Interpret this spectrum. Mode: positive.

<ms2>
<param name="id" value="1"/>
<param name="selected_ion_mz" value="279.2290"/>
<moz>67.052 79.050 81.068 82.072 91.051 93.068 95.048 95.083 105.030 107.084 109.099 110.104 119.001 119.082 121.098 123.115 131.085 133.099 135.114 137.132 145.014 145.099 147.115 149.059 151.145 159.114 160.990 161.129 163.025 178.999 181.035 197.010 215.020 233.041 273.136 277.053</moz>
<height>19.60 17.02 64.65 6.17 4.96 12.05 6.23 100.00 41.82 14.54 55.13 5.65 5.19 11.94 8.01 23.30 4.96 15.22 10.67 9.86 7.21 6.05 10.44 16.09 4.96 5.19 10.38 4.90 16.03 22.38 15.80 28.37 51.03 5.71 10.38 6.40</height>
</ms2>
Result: Best ion formula, uncertain: C18H31O2+. A better scan would help confirm this. Some main peaks are unassigned, so the spectrum may be mixed. Elutes at 6.5 min.

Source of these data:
Sample origin: Homo sapiens
MS platform: maXis
Preparation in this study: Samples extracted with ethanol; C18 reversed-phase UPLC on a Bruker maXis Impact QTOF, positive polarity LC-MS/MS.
This injection: material: feces; clinical group: healthy late preterm infant; method: C18 RP-UPLC maXis Impact positive mode
MassIVE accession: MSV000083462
